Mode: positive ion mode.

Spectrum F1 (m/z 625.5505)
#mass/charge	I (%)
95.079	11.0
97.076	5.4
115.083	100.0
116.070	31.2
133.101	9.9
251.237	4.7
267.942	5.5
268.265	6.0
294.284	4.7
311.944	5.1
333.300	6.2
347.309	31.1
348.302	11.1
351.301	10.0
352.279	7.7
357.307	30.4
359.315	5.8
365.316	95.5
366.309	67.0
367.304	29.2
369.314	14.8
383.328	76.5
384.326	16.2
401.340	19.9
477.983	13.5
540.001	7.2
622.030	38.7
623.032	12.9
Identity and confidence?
Composition C37H73N2O5+; not identified further. Class: Carboxylic acids and derivatives. Confidence 0.97. Eluted at 6.9 min.
Peak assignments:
97.076: C5H9N2+
116.070: C5H10NO2+
133.101: C10H13+
251.237: C17H31O+
268.265: C17H34NO+
333.300: C19H41O4+
351.301: C21H39N2O2+
357.307: C20H41N2O3+
359.315: C21H43O4+
365.316: C22H41N2O2+
369.314: C21H41N2O3+
383.328: C22H43N2O3+
401.340: C22H45N2O4+

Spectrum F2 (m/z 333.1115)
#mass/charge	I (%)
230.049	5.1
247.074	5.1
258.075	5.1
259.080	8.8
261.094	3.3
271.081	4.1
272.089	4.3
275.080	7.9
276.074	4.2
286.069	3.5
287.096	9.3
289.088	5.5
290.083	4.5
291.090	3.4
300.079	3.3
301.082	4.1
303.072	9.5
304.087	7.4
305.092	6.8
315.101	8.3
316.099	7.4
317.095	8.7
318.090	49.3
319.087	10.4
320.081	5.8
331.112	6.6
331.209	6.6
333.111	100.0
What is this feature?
Tentative composition C21H17O4+. This scan alone may not settle the call. Eluted at 4.5 min.

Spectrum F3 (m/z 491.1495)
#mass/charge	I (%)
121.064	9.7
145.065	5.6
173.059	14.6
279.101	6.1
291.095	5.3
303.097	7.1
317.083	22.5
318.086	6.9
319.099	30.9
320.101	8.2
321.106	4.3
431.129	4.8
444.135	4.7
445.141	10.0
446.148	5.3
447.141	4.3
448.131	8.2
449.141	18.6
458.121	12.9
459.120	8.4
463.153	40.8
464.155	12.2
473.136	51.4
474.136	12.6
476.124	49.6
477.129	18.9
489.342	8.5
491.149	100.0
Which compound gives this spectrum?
C31H23O6+; most likely C31H22O6 as [M+H]+. No structure assigned. Confidence 0.82. Eluted at 4.3 min.
Peak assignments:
121.064: C8H9O+
145.065: C10H9O+
173.059: C11H9O2+
279.101: C18H15O3+
317.083: C20H13O4+
319.099: C20H15O4+
431.129: C29H19O4+ loss of C2H4O2
445.141: C30H21O4+ loss of CH2O2
449.141: C29H21O5+ loss of C2H2O
459.120: C30H19O5+ loss of CH4O
463.153: C30H23O5+ loss of CO
473.136: C31H21O5+ loss of H2O
491.149: C31H23O6+ (precursor)

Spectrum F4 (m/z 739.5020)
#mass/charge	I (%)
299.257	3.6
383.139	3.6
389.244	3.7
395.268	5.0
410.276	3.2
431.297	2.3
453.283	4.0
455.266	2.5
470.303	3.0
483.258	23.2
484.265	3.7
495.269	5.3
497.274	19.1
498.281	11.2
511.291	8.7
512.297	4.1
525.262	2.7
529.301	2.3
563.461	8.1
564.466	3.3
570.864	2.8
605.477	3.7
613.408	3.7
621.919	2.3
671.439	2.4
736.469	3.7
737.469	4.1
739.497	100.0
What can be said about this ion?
Precursor loses C5H8 to 671.439, C6H8O6 to 563.461. Eluted at 6.7 min.

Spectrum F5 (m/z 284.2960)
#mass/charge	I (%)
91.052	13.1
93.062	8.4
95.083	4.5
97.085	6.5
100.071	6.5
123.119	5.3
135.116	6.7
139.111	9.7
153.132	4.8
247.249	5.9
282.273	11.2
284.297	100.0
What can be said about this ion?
Tentative composition C18H38NO+. Eluted at 5.6 min.

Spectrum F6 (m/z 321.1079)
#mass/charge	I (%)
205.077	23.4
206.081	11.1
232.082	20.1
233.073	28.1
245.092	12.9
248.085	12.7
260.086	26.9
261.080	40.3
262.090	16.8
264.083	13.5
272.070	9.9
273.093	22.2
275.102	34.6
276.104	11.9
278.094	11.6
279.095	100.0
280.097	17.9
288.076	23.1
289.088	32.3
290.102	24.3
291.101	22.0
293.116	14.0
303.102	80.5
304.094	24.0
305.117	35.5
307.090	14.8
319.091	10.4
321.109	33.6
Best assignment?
Likely metal adduct ion. Confidence 0.61. Eluted at 4.0 min.

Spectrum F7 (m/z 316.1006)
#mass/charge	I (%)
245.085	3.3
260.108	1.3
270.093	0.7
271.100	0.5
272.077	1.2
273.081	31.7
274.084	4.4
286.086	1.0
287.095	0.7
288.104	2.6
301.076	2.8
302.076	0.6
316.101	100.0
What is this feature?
Candidate ion formulas, none certain: C17H18NO3S+ (85% of fragment height); C20H14NO3+ (90% of fragment height). Eluted at 4.1 min.

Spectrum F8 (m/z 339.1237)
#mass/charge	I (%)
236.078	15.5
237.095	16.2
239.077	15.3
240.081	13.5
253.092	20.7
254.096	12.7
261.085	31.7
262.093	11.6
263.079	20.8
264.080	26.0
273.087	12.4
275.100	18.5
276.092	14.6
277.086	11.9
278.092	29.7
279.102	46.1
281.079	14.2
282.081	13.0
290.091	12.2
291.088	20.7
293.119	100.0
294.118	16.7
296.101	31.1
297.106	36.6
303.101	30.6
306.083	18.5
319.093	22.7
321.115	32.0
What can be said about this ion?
Precursor loses 2 H2O to 303.101, C2H4O2 to 279.102. Eluted at 4.5 min.

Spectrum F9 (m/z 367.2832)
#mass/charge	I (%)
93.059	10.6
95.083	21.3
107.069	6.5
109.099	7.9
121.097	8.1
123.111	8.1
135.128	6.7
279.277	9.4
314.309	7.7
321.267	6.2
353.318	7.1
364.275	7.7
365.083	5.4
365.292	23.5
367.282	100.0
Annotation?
Composition C20H40NaO4+; not identified further. This ion alone may not settle the call. Eluted at 5.6 min.

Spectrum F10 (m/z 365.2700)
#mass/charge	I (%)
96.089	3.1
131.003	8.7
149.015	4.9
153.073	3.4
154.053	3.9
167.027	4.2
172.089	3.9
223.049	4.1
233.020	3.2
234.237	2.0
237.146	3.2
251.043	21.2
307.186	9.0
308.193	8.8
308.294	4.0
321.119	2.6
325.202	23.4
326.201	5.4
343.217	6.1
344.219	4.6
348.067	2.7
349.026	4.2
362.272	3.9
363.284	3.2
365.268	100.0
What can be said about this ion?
Composition C20H38NaO4+; not identified further. This ion alone may not settle the call. Eluted at 5.1 min.

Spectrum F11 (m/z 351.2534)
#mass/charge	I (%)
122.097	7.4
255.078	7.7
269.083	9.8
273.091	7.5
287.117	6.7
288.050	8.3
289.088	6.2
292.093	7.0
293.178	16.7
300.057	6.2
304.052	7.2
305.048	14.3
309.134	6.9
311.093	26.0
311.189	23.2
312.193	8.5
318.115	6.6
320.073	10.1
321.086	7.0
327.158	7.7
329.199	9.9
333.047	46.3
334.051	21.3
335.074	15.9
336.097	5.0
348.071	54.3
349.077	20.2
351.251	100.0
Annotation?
Composition C19H36NaO4+; not identified further. This ion alone may not settle the call. Much of the strong signal is not assigned to this ion. Eluted at 4.9 min.

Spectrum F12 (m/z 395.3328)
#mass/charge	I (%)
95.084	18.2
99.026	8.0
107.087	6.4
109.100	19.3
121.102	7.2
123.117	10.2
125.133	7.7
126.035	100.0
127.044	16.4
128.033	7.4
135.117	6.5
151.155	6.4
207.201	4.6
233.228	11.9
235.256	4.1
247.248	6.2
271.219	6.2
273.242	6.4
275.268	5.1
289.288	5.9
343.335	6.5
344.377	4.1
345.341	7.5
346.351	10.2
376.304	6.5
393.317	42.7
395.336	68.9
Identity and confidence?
Low-mass fragments fit 125.133 C9H17+, 121.102 C9H13+, 107.087 C8H11+. Eluted at 6.4 min.

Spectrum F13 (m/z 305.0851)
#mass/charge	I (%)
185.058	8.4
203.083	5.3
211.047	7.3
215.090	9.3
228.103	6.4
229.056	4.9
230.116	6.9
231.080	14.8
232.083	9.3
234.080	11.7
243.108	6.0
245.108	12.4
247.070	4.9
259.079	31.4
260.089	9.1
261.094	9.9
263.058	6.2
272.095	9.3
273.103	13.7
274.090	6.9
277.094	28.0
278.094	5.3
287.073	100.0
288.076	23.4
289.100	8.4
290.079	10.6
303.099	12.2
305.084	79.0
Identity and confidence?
Tentative composition C19H13O4+. This scan alone may not settle the call. Eluted at 4.8 min.

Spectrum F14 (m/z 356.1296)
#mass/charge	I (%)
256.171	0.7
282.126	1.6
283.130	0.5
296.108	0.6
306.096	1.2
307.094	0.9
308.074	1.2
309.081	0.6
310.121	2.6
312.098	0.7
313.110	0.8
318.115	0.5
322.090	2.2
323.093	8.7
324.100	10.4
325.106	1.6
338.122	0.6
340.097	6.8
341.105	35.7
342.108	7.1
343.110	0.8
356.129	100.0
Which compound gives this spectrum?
Tentative composition C23H18NO3+. Confidence 0.53. Eluted at 4.6 min.
Peak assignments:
282.126: C21H16N+ loss of C2H2O3
310.121: C22H16NO+ loss of CH2O2
322.090: C22H12NO2+ loss of CH6O
324.100: C22H14NO2+ loss of CH4O
340.097: C22H14NO3+ loss of CH4
356.129: C23H18NO3+ (precursor)

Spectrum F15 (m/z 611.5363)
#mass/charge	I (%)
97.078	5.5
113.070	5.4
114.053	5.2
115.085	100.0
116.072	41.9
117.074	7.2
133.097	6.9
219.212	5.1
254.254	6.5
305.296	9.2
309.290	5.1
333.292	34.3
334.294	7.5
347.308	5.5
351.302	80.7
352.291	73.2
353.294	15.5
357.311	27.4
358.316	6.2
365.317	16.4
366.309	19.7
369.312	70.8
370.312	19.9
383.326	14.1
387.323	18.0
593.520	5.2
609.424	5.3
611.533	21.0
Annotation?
Composition C36H71N2O5+; not identified further. Class: Carboxylic acids and derivatives. Confidence 1.00. Eluted at 6.1 min.
Peak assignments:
97.078: C5H9N2+
113.070: C5H9N2O+
116.072: C5H10NO2+
133.097: C5H13N2O2+
219.212: C16H27+
305.296: C20H37N2+
309.290: C19H37N2O+
333.292: C21H37N2O+
351.302: C21H39N2O2+
357.311: C20H41N2O3+
365.317: C22H41N2O2+
369.312: C21H41N2O3+
383.326: C22H43N2O3+
387.323: C21H43N2O4+
593.520: C36H69N2O4+ loss of H2O
611.533: C36H71N2O5+ (precursor)

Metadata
Organism: Streptomyces sp. QL37
Acquired on: microTOF LC
Preparation in this study: Culture extracts diluted 1:10 and analysed by microTOF LC-MS; media controls diluted 1:10 or 1:100.
Genotype: overexpression of lugOIV under ermE promoter
Medium: R5 medium
Data set: Streptomyces species QL37 standards
Repository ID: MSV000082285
